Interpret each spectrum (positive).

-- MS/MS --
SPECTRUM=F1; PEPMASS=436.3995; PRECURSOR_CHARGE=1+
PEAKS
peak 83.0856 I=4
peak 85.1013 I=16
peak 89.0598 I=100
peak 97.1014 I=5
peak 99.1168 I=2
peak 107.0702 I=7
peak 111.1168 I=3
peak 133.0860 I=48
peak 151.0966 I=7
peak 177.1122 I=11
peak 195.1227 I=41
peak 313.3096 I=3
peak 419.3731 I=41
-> By mass alone: 133.0860 C6H13O3+, 89.0598 C4H9O2+, 85.1013 C6H13+. Often a marker: 133.0860 (polyethylene glycol unit), 89.0598 (polyethylene glycol unit); isomers are possible. No confident formula. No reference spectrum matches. It comes off at 11.9 min.

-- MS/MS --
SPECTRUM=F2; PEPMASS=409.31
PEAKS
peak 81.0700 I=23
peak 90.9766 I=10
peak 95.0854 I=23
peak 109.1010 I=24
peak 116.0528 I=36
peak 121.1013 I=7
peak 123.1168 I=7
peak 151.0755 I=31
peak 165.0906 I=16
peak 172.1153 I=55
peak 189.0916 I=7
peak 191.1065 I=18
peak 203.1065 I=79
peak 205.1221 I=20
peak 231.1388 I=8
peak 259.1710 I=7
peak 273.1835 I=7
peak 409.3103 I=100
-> By mass alone: 109.1010 C8H13+, 95.0854 C7H11+, 81.0700 C6H9+. No confident formula. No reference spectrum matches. It comes off at 12.1 min.

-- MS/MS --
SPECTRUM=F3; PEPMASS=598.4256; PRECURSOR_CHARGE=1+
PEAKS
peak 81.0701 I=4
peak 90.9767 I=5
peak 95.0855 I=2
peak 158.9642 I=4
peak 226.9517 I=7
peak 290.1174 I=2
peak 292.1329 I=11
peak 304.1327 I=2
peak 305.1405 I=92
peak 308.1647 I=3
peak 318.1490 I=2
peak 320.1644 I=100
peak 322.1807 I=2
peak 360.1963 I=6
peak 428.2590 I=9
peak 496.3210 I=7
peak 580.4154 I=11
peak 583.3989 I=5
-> No confident formula. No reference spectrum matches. It comes off at 12.1 min.

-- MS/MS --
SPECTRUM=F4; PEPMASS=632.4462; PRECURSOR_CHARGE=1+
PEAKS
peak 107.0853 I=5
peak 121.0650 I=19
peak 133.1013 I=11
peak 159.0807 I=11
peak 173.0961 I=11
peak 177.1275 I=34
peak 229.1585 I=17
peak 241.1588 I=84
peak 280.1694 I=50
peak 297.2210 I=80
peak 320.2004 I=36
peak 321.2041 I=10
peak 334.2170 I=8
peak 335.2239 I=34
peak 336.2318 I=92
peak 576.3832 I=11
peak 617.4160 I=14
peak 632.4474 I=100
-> By mass alone: 133.1013 C10H13+, 121.0650 C8H9O+, 107.0853 C8H11+. No confident formula. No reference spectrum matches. It comes off at 12.2 min.

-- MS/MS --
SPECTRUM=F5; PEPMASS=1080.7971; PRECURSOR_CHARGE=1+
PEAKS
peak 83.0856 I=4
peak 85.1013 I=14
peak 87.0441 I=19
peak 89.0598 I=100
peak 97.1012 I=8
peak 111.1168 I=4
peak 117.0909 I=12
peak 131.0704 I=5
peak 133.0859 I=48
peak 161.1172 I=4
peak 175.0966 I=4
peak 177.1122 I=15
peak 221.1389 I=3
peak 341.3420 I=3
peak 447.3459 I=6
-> By mass alone: 133.0859 C6H13O3+, 89.0598 C4H9O2+, 87.0441 C4H7O2+. Often a marker: 133.0859 (polyethylene glycol unit), 89.0598 (polyethylene glycol unit); isomers are possible. No confident formula. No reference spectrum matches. It comes off at 12.4 min.

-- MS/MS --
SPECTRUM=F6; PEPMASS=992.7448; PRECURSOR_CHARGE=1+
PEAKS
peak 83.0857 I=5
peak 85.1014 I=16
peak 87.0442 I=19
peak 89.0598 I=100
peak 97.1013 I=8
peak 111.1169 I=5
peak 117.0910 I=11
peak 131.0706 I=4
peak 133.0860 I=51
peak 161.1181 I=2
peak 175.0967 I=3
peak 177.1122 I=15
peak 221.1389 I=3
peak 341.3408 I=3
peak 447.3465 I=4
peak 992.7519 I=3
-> By mass alone: 133.0860 C6H13O3+, 89.0598 C4H9O2+, 87.0442 C4H7O2+. Often a marker: 133.0860 (polyethylene glycol unit), 89.0598 (polyethylene glycol unit); isomers are possible. No confident formula. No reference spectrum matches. It comes off at 12.4 min.

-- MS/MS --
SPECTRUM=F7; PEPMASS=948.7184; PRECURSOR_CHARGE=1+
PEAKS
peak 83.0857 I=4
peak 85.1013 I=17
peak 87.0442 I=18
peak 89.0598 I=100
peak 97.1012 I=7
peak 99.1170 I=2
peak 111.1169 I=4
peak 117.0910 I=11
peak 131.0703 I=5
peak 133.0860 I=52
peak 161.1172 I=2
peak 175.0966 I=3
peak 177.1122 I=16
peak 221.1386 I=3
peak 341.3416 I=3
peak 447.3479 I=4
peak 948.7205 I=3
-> By mass alone: 133.0860 C6H13O3+, 89.0598 C4H9O2+, 87.0442 C4H7O2+. Often a marker: 133.0860 (polyethylene glycol unit), 89.0598 (polyethylene glycol unit); isomers are possible. No confident formula. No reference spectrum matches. It comes off at 12.4 min.

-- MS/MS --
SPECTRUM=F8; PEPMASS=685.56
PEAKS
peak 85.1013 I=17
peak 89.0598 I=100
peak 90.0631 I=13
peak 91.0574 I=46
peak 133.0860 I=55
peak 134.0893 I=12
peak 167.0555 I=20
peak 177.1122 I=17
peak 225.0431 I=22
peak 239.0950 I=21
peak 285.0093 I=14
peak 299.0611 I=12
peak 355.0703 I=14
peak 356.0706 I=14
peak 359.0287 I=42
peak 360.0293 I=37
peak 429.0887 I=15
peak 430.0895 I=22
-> By mass alone: 133.0860 C6H13O3+, 89.0598 C4H9O2+, 85.1013 C6H13+. Often a marker: 133.0860 (polyethylene glycol unit), 89.0598 (polyethylene glycol unit); isomers are possible. No confident formula. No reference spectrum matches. It comes off at 12.5 min.

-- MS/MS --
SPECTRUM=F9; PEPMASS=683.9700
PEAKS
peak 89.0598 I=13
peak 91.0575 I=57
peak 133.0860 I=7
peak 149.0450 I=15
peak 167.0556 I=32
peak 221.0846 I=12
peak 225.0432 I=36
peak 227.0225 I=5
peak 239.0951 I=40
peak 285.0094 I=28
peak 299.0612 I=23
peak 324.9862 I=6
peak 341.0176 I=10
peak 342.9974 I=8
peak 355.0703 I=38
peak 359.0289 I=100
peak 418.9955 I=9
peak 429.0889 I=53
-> Likely siloxane background ion. Confidence 0.95. It comes off at 12.6 min.

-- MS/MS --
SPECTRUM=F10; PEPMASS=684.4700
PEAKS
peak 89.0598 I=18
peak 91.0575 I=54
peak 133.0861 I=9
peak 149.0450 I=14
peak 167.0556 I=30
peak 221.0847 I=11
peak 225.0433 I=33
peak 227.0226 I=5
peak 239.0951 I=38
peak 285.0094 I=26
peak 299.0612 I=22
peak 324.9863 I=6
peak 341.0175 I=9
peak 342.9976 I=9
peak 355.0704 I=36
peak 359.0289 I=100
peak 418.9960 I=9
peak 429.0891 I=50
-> Likely siloxane background ion. Confidence 0.95. It comes off at 12.6 min.

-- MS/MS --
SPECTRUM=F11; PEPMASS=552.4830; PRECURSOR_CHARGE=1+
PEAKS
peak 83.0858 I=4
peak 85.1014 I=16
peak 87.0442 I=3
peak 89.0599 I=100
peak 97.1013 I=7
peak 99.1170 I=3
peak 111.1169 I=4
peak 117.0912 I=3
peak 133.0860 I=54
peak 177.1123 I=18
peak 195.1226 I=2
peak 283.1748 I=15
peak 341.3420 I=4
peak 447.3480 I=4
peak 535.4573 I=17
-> By mass alone: 133.0860 C6H13O3+, 89.0599 C4H9O2+, 85.1014 C6H13+. Often a marker: 133.0860 (polyethylene glycol unit), 89.0599 (polyethylene glycol unit); isomers are possible. No confident formula. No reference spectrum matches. It comes off at 12.6 min.

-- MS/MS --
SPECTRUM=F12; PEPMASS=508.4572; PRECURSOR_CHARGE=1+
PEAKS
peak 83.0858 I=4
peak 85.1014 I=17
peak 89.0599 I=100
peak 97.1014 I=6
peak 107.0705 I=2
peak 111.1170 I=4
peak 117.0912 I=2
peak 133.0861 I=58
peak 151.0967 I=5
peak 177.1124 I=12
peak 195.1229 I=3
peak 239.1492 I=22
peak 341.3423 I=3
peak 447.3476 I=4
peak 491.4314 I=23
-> By mass alone: 133.0861 C6H13O3+, 89.0599 C4H9O2+, 85.1014 C6H13+. Often a marker: 133.0861 (polyethylene glycol unit), 89.0599 (polyethylene glycol unit); isomers are possible. No confident formula. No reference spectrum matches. It comes off at 12.6 min.

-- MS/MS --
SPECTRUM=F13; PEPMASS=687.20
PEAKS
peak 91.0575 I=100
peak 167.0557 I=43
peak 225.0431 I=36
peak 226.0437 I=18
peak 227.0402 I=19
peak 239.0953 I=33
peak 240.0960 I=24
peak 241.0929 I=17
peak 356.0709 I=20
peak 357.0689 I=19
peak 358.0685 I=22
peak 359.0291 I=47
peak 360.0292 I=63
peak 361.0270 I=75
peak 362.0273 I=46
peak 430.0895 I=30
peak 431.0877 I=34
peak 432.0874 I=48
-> No confident formula. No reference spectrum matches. It comes off at 12.6 min.

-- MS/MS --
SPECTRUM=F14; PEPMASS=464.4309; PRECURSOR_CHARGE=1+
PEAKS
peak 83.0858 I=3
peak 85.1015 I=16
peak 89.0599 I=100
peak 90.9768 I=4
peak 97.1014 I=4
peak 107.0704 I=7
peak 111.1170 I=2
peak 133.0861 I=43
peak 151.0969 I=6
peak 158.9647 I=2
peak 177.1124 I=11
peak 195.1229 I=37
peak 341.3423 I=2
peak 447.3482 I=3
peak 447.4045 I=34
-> By mass alone: 133.0861 C6H13O3+, 89.0599 C4H9O2+, 85.1015 C6H13+. Often a marker: 133.0861 (polyethylene glycol unit), 89.0599 (polyethylene glycol unit); isomers are possible. No confident formula. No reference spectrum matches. It comes off at 12.6 min.

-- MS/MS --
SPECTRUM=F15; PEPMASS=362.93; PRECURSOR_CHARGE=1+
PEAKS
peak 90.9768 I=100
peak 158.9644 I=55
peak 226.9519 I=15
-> Reads as salt cluster ion (C2H9O10SNa6+). Confidence 0.97. It comes off at 12.7 min.

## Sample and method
Source given for the study: environmental samples
Acquired on: Q Exactive
Preparation in this study: Seawater dissolved organic matter extracted by solid phase extraction on PPL cartridges; analysed by LC-MS/MS on a Q Exactive.
Extract: PPL solid phase extraction
Setting: coral reef
Material: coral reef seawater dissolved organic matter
Title: Coral Reef DOM - HRAMP
Keywords: Coral reef, DOM, Dissolved Organic Matter, Environmental Metabolomics
Accession: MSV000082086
